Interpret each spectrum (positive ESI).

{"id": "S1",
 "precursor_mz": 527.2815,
 "peaks": [[86.062, 8], [141.104, 10], [143.079, 7], [155.082, 20, "C7H11N2O2+"], [171.078, 21, "C10H9N3+•"], [226.116, 14], [244.130, 27, "C10H18N3O4+"], [301.149, 10, "C12H21N4O5+"], [414.198, 16, "C17H28N5O7+"], [527.284, 100, "C23H39N6O8+ precursor"]]}
-> Ion formula probably C23H39N6O8+. Retention 81 s.

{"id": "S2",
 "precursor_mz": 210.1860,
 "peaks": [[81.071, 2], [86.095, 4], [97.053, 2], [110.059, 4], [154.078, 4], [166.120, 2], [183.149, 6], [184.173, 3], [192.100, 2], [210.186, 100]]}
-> Small ions: 86.095 C5H12N+. Commonly read as 86.095 (leucine or isoleucine immonium), though other structures fit. No confident formula. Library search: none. Retention 177 s.

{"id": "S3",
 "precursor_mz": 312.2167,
 "peaks": [[84.019, 10], [84.078, 9], [85.030, 13], [109.103, 10], [156.080, 9, "C11H10N+"], [159.120, 10], [177.017, 10], [210.184, 100, "C13H24NO+"], [211.197, 11], [305.103, 8]]}
-> Ion formula probably C17H30NO4+. Retention 194 s.

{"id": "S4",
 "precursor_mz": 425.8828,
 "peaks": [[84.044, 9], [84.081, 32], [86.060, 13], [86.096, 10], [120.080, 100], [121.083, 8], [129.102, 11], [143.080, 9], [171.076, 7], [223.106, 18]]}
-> Small ions: 86.096 C5H12N+, 86.060 C4H8NO+, 84.081 C5H10N+, 84.044 C4H6NO+. Commonly read as 84.081 (lysine or pipecolate immonium), though other structures fit. No confident formula. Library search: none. Retention 136 s.

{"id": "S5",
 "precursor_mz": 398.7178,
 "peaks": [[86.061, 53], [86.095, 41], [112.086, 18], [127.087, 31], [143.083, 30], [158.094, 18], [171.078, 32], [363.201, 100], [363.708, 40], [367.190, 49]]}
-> Small ions: 127.087 C6H11N2O+, 86.061 C4H8NO+. No confident formula. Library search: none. Retention 104 s.

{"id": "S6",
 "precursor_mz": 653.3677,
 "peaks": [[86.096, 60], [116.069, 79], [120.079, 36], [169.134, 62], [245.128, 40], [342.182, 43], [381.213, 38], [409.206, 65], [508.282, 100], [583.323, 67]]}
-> Small ions: 86.096 C5H12N+. Commonly read as 86.096 (leucine or isoleucine immonium), though other structures fit. No confident formula. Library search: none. Retention 179 s.

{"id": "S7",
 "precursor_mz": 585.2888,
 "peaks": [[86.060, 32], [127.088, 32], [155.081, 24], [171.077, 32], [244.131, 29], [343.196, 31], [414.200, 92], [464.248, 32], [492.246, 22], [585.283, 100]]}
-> Small ions: 127.088 C6H11N2O+, 86.060 C4H8NO+. No confident formula. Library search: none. Retention 125 s.

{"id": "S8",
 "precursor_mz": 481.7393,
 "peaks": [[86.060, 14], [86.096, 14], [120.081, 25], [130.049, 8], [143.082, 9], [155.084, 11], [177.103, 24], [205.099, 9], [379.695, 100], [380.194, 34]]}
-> Small ions: 86.096 C5H12N+, 86.060 C4H8NO+. No confident formula. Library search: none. Retention 134 s.

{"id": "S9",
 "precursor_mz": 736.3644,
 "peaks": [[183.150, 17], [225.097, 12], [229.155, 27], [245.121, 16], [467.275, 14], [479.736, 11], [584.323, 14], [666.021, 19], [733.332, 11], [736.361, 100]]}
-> No confident formula. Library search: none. Retention 176 s.

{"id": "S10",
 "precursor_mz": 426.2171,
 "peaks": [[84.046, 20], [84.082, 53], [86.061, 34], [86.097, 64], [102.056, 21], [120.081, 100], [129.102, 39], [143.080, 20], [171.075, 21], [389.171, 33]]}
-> Small ions: 102.056 C4H8NO2+, 86.097 C5H12N+, 86.061 C4H8NO+. Commonly read as 86.097 (leucine or isoleucine immonium), though other structures fit. No confident formula. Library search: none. Retention 138 s.

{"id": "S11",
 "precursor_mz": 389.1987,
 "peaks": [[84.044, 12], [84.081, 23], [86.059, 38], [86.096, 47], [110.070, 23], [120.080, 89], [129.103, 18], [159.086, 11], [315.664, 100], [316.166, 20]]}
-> Small ions: 129.103 C6H13N2O+, 86.096 C5H12N+, 86.059 C4H8NO+, 84.081 C5H10N+, 84.044 C4H6NO+. Commonly read as 86.096 (leucine or isoleucine immonium), 84.081 (lysine or pipecolate immonium), though other structures fit. No confident formula. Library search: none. Retention 135 s.

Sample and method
Source given for the study: Homo sapiens
MS platform: maXis
Strain: Prevotella disiens DNF00882
Material: culture supernatant
Setting: anaerobic
Extract: SPE, 100% methanol elution
Method: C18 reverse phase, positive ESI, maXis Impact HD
Medium: reinforced clostridial medium
Study: HMP cultures full set
